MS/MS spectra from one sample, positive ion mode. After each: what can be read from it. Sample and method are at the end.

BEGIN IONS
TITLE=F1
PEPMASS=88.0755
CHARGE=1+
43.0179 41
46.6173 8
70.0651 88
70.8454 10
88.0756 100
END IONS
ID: Ion C4H10NO+, likely [M+H]+ of C4H9NO; structure open. It comes off at 17.8 min. Collision energy 50.
Structure candidates for C4H9NO [M+H]+, most likely first: Dimethylacetamide, CC(=O)N(C)C 0.24; 3-aminobutan-2-one, CC(=O)C(C)N 0.07; pyrrolidin-3-ol, OC1CCNC1 0.04; 2-(1-Aziridinyl)ethanol, OCCN1CC1 0.03; something else 0.62
Fragment ions: 43.0179: C2H3O+; 70.0651: C4H8N+; 88.0756: precursor

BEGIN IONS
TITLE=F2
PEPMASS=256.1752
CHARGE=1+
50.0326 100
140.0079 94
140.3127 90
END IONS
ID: Ion formula C10H26NO6+; adduct and structure open. Another ion of the same compound would help confirm this. Some main peaks are unassigned, so the spectrum may be mixed. It comes off at 17.8 min. Collision energy 50.

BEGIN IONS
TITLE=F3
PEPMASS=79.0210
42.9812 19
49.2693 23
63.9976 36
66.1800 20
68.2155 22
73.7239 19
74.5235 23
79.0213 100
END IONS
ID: Ion formula C2H7OS+; adduct and structure open. A better scan would help confirm this. It comes off at 17.8 min. Collision energy 50.

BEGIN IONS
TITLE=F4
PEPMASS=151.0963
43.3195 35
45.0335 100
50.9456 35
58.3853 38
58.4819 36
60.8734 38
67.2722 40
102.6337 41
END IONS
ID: Ion formula C6H15O4+; adduct and structure open. Some main peaks are unassigned, so the spectrum may be mixed. The spectrum may be mixed. It comes off at 17.9 min. Collision energy 50.

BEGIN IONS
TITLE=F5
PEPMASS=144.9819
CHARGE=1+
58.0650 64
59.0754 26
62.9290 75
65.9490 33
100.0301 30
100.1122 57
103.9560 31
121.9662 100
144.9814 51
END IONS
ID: Likely inorganic or metal-containing ion. A better scan would help confirm this. The spectrum may be mixed. It comes off at 17.8 min. Collision energy 50.

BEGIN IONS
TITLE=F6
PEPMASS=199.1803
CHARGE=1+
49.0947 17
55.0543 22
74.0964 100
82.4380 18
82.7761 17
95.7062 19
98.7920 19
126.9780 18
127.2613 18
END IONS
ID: Ion C11H23N2O+, likely [M+H]+ of C11H22N2O; structure open. Some main peaks are unassigned, so the spectrum may be mixed. It comes off at 17.8 min. Collision energy 50.

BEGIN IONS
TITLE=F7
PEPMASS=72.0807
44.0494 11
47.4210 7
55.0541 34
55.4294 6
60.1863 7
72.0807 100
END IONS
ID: Ion C4H10N+, likely [M+H]+ of C4H9N; structure open. It comes off at 17.8 min. Collision energy 50.
Structure candidates, most likely first: Pyrrolidine, C1CCNC1 as [M+H]+ 0.22; 1-aminobutan-2-ol, CCC(O)CN as [M+H-H2O]+ 0.03; something else 0.75
Fragment ions: 44.0494: C2H6N+; 55.0541: C4H7+; 72.0807: precursor

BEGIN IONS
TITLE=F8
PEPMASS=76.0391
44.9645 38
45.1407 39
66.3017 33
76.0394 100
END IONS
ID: Ion formula probably C2H6NO2+. A better scan would help confirm this. Some main peaks are unassigned, so the spectrum may be mixed. It comes off at 17.8 min. Collision energy 50.

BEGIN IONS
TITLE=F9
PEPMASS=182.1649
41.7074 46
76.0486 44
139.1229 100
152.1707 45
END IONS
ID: Ion formula probably C10H20N3+. Some main peaks are unassigned, so the spectrum may be mixed. It comes off at 17.8 min. Collision energy 50.

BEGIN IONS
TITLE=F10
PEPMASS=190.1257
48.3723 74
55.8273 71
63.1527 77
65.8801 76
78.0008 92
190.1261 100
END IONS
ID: Ion formula C9H20NOS+; adduct and structure open. A better scan would help confirm this. Some main peaks are unassigned, so the spectrum may be mixed. It comes off at 17.8 min. Collision energy 50.

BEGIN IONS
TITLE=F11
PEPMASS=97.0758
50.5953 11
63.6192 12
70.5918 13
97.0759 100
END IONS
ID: Ion formula probably C5H9N2+. Possibly formed in the source. It comes off at 17.8 min. Collision energy 50.

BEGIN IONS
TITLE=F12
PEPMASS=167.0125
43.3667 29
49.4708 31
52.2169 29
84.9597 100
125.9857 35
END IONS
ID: Likely calcium adduct ion: CaC5H7N2O2+. The spectrum may be mixed. It comes off at 17.8 min. Collision energy 50.

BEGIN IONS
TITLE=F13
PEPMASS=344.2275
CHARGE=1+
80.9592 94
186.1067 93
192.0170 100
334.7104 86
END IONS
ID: Ion formula probably C14H34NO8+. A better scan would help confirm this. Some main peaks are unassigned, so the spectrum may be mixed. It comes off at 17.8 min. Collision energy 50.

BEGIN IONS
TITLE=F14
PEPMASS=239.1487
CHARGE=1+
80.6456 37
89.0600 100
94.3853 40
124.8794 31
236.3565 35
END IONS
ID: Ion formula C10H23O6+; adduct and structure open. A better scan would help confirm this. Some main peaks are unassigned, so the spectrum may be mixed. It comes off at 17.9 min. Collision energy 50.

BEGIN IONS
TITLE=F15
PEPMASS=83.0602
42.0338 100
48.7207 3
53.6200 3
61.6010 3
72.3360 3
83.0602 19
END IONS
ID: Ion formula C4H7N2+; adduct and structure open. A better scan would help confirm this. It comes off at 17.9 min. Collision energy 50.
Fragment ions: 42.0338: C2H4N+; 83.0602: precursor

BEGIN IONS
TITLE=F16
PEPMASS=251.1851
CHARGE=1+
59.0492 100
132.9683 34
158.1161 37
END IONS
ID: Ion formula probably C12H27O5+. It comes off at 17.9 min. Collision energy 50.
Structure candidates for C12H26O5 [M+H]+, most likely first: Tetrapropylene glycol, CC(O)COC(C)COC(C)COC(C)CO 0.30; something else 0.70
Fragment ions: 59.0492: C3H7O+

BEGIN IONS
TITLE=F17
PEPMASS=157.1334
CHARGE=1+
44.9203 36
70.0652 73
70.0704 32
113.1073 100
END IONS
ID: Ion C8H17N2O+, likely [M+H]+ of C8H16N2O; structure open. It comes off at 17.9 min. Collision energy 50.
Fragment ions: 70.0652: C4H8N+; 113.1073: C6H13N2+

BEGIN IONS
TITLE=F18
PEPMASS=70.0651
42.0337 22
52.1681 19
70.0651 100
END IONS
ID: Ion formula C4H8N+; adduct and structure open. Possibly formed in the source. It comes off at 17.8 min. Collision energy 50.
Fragment ions: 42.0337: C2H4N+; 70.0651: precursor

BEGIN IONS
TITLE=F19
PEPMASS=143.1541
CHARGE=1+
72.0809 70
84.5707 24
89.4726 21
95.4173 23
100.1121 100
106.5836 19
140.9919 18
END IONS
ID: Ion formula C8H19N2+; adduct and structure open. It comes off at 17.8 min. Collision energy 50.
Fragment ions: 72.0809: C4H10N+; 100.1121: C6H14N+

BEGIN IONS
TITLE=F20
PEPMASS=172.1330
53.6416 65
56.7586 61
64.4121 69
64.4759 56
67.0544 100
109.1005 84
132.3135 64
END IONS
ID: Ion formula C9H18NO2+; adduct and structure open. Some main peaks are unassigned, so the spectrum may be mixed. It comes off at 17.8 min. Collision energy 50.

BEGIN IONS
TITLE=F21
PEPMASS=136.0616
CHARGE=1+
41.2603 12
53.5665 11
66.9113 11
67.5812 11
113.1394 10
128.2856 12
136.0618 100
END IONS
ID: Ion formula C5H6N5+; adduct and structure open. A better scan would help confirm this. It comes off at 17.8 min. Collision energy 50.

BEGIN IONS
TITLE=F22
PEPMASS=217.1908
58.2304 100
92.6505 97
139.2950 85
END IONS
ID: Ion formula probably C11H25N2O2+. Another ion of the same compound would help confirm this. Some main peaks are unassigned, so the spectrum may be mixed. It comes off at 17.8 min. Collision energy 50.

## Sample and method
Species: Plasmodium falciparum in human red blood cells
Acquired on: Thermo Orbitrap Exploris 240
This injection: time: 12 h; material: red blood cells; dose: 41 µM; strain: PfD7-GFP; health: infected; chromatography: HILIC; Atlantis Premier BEH Z-HILIC (100 x 2.1mm, 1.7um)
Data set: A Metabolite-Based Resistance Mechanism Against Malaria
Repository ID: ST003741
